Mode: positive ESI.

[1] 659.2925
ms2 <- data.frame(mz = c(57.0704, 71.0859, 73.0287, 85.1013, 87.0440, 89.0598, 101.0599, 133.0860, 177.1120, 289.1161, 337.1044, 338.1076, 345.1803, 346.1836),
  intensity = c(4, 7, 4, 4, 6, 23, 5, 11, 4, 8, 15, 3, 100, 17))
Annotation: By mass alone: 89.0598 C4H9O2+, 87.0440 C4H7O2+, 71.0859 C5H11+. Possible markers: 89.0598 (polyethylene glycol unit). No formula scored well. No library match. Eluted at 4.1 min.

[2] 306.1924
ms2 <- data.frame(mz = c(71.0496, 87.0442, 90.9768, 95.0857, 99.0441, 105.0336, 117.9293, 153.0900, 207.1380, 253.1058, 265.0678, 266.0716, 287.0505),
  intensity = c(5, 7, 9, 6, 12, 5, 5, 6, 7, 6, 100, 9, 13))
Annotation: Best ion formula, uncertain: C14H28NO6+. This scan alone may not settle the call. Some main peaks are unassigned, so the spectrum may be mixed. Eluted at 1.3 min.

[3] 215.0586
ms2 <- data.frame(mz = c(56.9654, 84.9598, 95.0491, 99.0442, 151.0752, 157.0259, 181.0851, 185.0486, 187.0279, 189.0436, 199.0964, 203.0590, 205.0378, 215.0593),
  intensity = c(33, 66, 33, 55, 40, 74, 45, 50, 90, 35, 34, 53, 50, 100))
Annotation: Precursor loses C2H4 to 187.0279, CH2O to 185.0486. By mass alone: 99.0442 C5H7O2+. No formula scored well. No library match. Eluted at 0.8 min.

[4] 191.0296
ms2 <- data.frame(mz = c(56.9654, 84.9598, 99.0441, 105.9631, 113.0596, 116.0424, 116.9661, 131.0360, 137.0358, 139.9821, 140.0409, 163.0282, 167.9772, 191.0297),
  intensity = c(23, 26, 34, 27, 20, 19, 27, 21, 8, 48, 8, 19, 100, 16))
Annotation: No formula scored well. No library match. Eluted at 0.9 min.

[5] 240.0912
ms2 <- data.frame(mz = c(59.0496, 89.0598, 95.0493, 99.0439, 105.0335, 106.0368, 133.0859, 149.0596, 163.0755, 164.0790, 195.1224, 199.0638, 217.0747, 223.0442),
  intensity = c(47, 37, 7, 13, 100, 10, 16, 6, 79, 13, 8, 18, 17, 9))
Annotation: By mass alone: 95.0493 C6H7O+, 89.0598 C4H9O2+, 59.0496 C3H7O+. Possible markers: 89.0598 (polyethylene glycol unit). No formula scored well. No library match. Eluted at 1.0 min.

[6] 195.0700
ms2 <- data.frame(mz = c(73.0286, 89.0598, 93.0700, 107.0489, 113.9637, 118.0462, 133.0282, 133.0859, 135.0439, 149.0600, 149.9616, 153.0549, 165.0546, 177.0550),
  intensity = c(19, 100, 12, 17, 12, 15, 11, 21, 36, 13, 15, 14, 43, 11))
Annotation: By mass alone: 93.0700 C7H9+, 89.0598 C4H9O2+, 73.0286 C3H5O2+. Possible markers: 89.0598 (polyethylene glycol unit). No formula scored well. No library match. Eluted at 1.0 min.

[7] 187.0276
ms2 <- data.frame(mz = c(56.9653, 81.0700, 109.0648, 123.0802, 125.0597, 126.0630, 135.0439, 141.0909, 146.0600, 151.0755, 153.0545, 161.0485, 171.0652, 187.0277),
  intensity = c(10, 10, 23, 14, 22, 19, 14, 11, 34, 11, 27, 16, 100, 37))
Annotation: No formula scored well. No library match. Eluted at 1.1 min.

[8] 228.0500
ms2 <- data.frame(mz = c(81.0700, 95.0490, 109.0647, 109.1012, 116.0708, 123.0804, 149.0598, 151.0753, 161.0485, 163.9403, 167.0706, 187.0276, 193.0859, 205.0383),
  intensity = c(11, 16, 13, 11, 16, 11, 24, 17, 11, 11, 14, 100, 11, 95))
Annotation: By mass alone: 116.0708 C5H10NO2+. No formula scored well. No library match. Eluted at 1.1 min.

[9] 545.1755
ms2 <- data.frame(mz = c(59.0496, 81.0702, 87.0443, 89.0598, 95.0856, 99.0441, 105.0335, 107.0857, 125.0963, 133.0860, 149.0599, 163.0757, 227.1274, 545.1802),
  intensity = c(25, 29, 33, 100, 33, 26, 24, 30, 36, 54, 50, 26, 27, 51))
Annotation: By mass alone: 133.0860 C6H13O3+, 125.0963 C8H13O+, 107.0857 C8H11+, 95.0856 C7H11+, 89.0598 C4H9O2+, 87.0443 C4H7O2+, 81.0702 C6H9+, 59.0496 C3H7O+. Possible markers: 133.0860 (polyethylene glycol unit), 89.0598 (polyethylene glycol unit). No formula scored well. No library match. Eluted at 4.0 min.

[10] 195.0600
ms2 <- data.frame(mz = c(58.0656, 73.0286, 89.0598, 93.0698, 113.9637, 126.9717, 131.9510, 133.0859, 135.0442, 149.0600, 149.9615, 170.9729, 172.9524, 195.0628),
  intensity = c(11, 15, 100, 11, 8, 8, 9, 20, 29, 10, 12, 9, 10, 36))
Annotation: By mass alone: 93.0698 C7H9+. No formula scored well. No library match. Eluted at 1.2 min.

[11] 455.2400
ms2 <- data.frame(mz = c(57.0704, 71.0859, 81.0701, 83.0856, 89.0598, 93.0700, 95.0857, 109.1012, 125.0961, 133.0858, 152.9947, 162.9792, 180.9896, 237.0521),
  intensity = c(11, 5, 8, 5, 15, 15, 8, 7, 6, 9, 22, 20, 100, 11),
  ann = c("C4H9+", "C5H11+", "C6H9+", "C6H11+", NA, "C7H9+", "C7H11+", "C8H13+", "C8H13O+", NA, NA, NA, NA, "C13H10NaO3+"))
Annotation: Best ion formula, uncertain: C25H36NaO6+. (p = 0.55). Eluted at 4.1 min.

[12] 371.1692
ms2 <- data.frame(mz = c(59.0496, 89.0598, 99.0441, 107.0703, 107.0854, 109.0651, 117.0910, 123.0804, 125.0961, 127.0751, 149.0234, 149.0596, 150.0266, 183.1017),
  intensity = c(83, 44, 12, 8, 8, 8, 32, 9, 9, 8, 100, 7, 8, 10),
  ann = c("C3H7O+", "C4H9O2+", "C5H7O2+", "C4H11O3+", "C8H11+", "C7H9O+", "C6H13O2+", "C8H11O+", "C8H13O+", "C7H11O2+", "C8H5O3+", "C9H9O2+", NA, "C10H15O3+ (loss of C8H12O5)"))
Annotation: Best ion formula, uncertain: C18H27O8+. This ion alone may not settle the call. (p = 0.59). Eluted at 2.5 min.

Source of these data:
Sample origin: Homo sapiens
Instrument: Q Exactive
Study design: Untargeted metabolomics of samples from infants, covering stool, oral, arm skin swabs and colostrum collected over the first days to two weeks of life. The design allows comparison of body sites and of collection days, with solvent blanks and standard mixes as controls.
Material: arm skin swab
Method: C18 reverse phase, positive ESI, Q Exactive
Extract: ethanol-water (9:1)
Time: day 1
Keywords: SEED, untargeted metabolomics, fecal
